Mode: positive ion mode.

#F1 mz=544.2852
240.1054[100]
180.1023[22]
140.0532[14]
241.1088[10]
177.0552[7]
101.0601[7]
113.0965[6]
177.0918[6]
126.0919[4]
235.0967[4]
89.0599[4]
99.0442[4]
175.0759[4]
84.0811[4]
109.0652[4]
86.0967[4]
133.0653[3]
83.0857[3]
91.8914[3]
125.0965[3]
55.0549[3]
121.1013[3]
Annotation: By mass alone: 113.0965 C7H13O+, 101.0601 C5H9O2+. Candidate ion formulas, none certain: C29H42N3O5S+ (97% of fragment height). Observed at 198 s.

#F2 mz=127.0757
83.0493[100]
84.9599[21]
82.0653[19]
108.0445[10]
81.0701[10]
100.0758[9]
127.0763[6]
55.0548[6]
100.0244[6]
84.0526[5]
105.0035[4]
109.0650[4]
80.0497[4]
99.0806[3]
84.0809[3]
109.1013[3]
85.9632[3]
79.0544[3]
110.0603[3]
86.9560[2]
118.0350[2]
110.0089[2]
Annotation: Best ion formula, uncertain: C7H11O2+. Estimated probability 0.65. Observed at 205 s.
Annotated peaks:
  55.0548 C4H7+ loss of C3H4O2
  81.0701 C6H9+ loss of CH2O2
  83.0493 C5H7O+ loss of C2H4O
  109.0650 C7H9O+ loss of H2O
  127.0763 precursor

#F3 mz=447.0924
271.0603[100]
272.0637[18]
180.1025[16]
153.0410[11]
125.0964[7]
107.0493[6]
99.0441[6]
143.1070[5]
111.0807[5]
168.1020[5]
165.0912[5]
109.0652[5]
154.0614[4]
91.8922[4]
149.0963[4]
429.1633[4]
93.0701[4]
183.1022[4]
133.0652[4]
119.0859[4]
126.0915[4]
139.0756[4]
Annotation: Tentatively apigenin-7-O-glucuronide, O=C(O)C1OC(Oc2cc(O)c3c(=O)cc(-c4ccc(O)cc4)oc3c2)C(O)C(O)C1O or a related isomer (C21H18O11, [M+H]+). Class: Flavonoids. Estimated probability 0.56. Observed at 196 s.
Ranked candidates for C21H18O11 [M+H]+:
  0.07 apigenin-7-O-glucuronide, O=C(O)C1OC(Oc2cc(O)c3c(=O)cc(-c4ccc(O)cc4)oc3c2)C(O)C(O)C1O
  0.04 baicalin, O=C(O)C1OC(Oc2cc3oc(-c4ccccc4)cc(=O)c3c(O)c2O)C(O)C(O)C1O
  0.04 O=C(O)C1OC(Oc2ccc(-c3cc(=O)c4c(O)cc(O)cc4o3)cc2)C(O)C(O)C1O
  0.85 not listed
Annotated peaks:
  99.0441 C5H7O2+
  107.0493 C7H7O+
  109.0652 C7H9O+
  111.0807 C7H11O+
  165.0912 C10H13O2+
  271.0603 C15H11O5+

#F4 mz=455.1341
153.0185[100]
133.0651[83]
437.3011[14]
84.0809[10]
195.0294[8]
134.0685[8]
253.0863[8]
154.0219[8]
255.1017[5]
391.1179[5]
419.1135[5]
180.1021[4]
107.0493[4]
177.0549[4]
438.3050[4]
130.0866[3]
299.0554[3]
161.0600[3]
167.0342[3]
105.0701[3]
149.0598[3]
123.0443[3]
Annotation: By mass alone: 84.0809 C5H10N+. Candidate ion formulas, none certain: C16H27N2O11S+ (91% of fragment height). Observed at 203 s.

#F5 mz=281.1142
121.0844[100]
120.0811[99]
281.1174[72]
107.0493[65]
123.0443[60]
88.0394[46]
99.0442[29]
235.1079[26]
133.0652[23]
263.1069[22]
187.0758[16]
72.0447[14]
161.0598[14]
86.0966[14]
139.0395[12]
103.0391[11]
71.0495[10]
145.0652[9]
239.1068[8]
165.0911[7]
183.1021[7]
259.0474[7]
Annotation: Neutral losses: CH2O2 to 235.1079. By mass alone: 139.0395 C7H7O3+, 123.0443 C7H7O2+, 120.0811 C8H10N+, 107.0493 C7H7O+, 103.0391 C4H7O3+, 99.0442 C5H7O2+, 88.0394 C3H6NO2+, 86.0966 C5H12N+, 72.0447 C3H6NO+, 71.0495 C4H7O+. Observed at 183 s.

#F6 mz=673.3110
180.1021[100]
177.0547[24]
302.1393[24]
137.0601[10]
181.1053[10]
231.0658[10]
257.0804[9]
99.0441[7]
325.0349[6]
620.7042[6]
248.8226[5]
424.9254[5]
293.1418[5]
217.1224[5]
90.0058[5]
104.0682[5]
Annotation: By mass alone: 137.0601 C8H9O2+, 99.0441 C5H7O2+. Observed at 216 s.

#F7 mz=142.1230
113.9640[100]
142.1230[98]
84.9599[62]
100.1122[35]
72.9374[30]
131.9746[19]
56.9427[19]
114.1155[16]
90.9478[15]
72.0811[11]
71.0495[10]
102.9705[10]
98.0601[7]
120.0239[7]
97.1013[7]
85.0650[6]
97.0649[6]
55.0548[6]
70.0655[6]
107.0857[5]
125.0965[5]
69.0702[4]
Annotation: Best ion formula, uncertain: C8H16NO+. The call may need more than this one scan. Much of the strong signal is not assigned to this ion. Observed at 186 s.

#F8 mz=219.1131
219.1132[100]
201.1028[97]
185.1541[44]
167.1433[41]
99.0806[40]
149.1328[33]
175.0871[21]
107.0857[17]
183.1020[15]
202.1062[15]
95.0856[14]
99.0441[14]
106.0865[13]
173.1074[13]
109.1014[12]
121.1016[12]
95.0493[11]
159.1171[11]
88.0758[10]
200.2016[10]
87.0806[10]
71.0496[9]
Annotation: Ion C12H15N2O2+, likely [M+H]+ of C12H14N2O2; structure open. Estimated probability 0.71. Observed at 187 s.
Annotated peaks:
  71.0496 C4H7O+
  87.0806 C5H11O+
  88.0758 C4H10NO+
  95.0493 C6H7O+
  95.0856 C7H11+
  99.0441 C5H7O2+
  99.0806 C6H11O+
  107.0857 C8H11+
  109.1014 C8H13+
  121.1016 C9H13+ loss of C3H2N2O2
  173.1074 C11H13N2+ loss of CH2O2
  175.0871 C10H11N2O+ loss of C2H4O
  201.1028 C12H13N2O+ loss of H2O
  219.1132 precursor

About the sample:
Organism: Homo sapiens
Instrument: Q Exactive
Study design: Untargeted LC-MS metabolomics of human stool samples from an Alzheimer's disease research center cohort.
Run details: material: stool
Project: U19 Stanford ADRC Samples
MassIVE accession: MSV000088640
